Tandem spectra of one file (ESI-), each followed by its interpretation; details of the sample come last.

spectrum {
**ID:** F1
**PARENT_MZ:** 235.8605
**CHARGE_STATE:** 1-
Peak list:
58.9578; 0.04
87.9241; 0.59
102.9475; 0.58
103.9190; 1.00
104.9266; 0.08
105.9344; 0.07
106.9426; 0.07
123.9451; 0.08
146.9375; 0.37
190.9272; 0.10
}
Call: Likely inorganic or metal-containing ion. (p = 0.80) The spectrum may be mixed. Observed at 2.9 min. Energy setting: 40.

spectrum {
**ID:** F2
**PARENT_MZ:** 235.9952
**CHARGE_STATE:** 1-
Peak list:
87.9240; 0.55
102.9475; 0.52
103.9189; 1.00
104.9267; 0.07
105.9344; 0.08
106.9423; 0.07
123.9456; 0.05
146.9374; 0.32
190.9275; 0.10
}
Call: Likely inorganic or metal-containing ion. (p = 0.80) The spectrum may be mixed. Observed at 2.9 min. Energy setting: 40.

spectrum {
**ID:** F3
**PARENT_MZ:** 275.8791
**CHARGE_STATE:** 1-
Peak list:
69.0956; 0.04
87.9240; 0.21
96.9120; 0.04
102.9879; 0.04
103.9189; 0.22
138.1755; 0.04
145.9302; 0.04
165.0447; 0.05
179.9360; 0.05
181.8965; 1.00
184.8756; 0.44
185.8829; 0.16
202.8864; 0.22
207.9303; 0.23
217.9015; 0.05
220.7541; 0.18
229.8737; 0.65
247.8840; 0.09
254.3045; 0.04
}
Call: Likely inorganic or metal-containing ion. (p = 0.80). Observed at 2.9 min. Energy setting: 40.

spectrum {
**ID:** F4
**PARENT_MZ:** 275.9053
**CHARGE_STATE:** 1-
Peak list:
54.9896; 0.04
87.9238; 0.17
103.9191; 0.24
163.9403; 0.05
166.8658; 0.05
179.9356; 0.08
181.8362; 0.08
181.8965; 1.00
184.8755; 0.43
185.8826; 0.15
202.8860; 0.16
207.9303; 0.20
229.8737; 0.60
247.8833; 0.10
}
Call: Likely inorganic or metal-containing ion. (p = 0.80) The spectrum may be mixed. Observed at 2.9 min. Energy setting: 40.

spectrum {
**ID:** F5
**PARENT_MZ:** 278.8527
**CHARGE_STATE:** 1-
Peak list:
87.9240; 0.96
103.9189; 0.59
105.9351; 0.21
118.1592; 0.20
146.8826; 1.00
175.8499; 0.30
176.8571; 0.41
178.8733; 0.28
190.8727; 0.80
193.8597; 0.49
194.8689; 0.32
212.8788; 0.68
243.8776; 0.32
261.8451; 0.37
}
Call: Likely inorganic or metal-containing ion. (p = 0.80). Observed at 2.9 min. Energy setting: 40.

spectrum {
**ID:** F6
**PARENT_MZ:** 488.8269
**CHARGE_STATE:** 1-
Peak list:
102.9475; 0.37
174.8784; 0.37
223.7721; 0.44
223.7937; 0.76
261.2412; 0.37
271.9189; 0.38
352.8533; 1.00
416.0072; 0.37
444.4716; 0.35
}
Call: Likely inorganic or metal-containing ion. (p = 0.65). Observed at 2.9 min. Energy setting: 40.

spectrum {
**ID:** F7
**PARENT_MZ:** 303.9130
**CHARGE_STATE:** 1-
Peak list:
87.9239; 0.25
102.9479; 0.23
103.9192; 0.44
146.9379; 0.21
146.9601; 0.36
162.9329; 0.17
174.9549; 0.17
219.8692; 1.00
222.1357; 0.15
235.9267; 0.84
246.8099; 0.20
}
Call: Likely inorganic or metal-containing ion. (p = 0.80). Observed at 2.9 min. Energy setting: 40.

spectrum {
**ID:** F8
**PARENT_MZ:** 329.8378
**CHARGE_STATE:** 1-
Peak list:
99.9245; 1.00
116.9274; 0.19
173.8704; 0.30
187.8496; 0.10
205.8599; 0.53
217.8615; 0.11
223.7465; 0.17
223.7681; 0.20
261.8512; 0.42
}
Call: Likely inorganic or metal-containing ion. (p = 0.80). Observed at 2.9 min. Energy setting: 40.

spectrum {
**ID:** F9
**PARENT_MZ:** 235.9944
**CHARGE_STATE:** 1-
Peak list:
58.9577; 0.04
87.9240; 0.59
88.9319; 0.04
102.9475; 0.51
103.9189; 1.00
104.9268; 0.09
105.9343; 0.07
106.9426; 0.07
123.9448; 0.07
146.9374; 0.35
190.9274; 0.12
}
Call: Likely inorganic or metal-containing ion. (p = 0.80) The spectrum may be mixed. Observed at 2.9 min. Energy setting: 40.

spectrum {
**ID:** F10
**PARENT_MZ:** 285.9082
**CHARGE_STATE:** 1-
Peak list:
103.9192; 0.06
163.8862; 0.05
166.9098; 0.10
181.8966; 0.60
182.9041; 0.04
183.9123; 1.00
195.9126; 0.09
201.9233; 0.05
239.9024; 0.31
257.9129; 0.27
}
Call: Likely inorganic or metal-containing ion. (p = 0.80). Observed at 2.9 min. Energy setting: 40.

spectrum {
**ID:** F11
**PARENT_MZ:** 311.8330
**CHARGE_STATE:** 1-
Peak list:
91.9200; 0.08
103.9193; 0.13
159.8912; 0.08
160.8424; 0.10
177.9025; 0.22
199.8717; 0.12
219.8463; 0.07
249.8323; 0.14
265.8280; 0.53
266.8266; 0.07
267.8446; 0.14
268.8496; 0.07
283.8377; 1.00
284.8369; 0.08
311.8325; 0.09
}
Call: Likely inorganic or metal-containing ion. (p = 0.80). Observed at 2.9 min. Energy setting: 40.

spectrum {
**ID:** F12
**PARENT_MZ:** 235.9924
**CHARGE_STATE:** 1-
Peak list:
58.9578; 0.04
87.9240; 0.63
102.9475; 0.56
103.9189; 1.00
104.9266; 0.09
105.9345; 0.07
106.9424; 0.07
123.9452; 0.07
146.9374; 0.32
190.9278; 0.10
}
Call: Likely inorganic or metal-containing ion. (p = 0.80) The spectrum may be mixed. Observed at 2.9 min. Energy setting: 40.

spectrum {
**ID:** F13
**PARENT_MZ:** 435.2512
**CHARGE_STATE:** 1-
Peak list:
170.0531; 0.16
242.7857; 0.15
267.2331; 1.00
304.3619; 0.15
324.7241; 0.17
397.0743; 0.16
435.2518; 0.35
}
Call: Ion formula probably C21H40O7P-. A better scan would help confirm this. Observed at 2.9 min. Energy setting: 40.

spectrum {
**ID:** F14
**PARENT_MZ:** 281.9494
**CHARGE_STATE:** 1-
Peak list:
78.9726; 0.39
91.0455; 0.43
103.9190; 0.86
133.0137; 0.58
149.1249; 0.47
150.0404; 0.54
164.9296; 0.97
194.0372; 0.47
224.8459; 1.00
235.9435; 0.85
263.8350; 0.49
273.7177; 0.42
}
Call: Likely inorganic or metal-containing ion. (p = 0.65) The spectrum may be mixed. Observed at 2.9 min. Energy setting: 40.

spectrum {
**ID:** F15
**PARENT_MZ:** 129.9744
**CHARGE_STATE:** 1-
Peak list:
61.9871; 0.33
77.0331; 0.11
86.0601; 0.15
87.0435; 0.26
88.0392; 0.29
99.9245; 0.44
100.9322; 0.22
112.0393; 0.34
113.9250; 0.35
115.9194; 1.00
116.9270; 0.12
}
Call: Likely inorganic or metal-containing ion. A better scan would help confirm this. (p = 0.78) The spectrum may be mixed. Observed at 2.9 min. Energy setting: 40.

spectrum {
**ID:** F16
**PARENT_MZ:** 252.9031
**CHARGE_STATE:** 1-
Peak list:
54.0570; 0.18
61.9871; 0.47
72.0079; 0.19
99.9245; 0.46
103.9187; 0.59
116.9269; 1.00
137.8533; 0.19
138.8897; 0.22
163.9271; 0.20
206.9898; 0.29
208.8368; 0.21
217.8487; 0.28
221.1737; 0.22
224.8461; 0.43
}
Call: Likely inorganic or metal-containing ion. (p = 0.80) The spectrum may be mixed. Observed at 2.9 min. Energy setting: 40.

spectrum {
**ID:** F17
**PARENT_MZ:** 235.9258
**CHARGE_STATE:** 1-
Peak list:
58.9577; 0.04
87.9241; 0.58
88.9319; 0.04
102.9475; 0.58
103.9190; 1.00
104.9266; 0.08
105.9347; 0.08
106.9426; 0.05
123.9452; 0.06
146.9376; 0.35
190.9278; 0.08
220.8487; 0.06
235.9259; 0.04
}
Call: Likely inorganic or metal-containing ion. (p = 0.80). Observed at 2.9 min. Energy setting: 40.

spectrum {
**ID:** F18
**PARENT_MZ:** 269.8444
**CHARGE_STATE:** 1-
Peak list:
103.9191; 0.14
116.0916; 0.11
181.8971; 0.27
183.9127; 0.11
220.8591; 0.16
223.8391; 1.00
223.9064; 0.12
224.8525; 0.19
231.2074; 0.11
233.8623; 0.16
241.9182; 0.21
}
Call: Likely inorganic or metal-containing ion. (p = 0.80) The spectrum may be mixed. Observed at 2.9 min. Energy setting: 40.

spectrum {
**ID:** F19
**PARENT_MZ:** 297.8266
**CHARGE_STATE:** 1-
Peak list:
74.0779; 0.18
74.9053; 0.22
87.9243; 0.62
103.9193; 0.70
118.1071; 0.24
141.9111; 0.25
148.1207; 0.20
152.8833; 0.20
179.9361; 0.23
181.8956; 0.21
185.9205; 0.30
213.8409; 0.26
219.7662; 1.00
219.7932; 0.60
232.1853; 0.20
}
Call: Likely inorganic or metal-containing ion. (p = 0.65) The spectrum may be mixed. Observed at 2.9 min. Energy setting: 40.

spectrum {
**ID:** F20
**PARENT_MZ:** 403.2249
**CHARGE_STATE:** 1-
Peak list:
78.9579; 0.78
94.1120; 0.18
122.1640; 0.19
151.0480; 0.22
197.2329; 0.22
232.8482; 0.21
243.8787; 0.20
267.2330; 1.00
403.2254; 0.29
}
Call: Ion formula probably C20H36O6P-. The spectrum may be mixed. Observed at 2.9 min. Energy setting: 40.

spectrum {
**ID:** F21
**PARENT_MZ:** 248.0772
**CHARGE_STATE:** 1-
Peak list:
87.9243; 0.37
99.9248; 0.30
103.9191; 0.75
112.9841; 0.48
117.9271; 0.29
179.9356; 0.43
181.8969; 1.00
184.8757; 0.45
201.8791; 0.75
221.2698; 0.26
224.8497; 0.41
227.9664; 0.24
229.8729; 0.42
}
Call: Likely inorganic or metal-containing ion. (p = 0.80) The spectrum may be mixed. Observed at 2.9 min. Energy setting: 40.

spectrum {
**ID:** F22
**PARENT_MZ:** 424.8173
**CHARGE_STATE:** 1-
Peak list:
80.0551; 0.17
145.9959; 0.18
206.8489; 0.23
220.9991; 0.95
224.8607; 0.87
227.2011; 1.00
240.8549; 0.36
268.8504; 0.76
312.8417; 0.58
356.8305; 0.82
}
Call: Likely inorganic or metal-containing ion. (p = 0.80). Observed at 2.9 min. Energy setting: 40.

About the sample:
Sample origin: Edwardsiella tarda
Acquired on: Agilent 6470A
Medium: M9 minimal medium
Time: 5 h
Treatment: control (no arginine)
Strain: ATCC 15947
Material: Bacterial cells
This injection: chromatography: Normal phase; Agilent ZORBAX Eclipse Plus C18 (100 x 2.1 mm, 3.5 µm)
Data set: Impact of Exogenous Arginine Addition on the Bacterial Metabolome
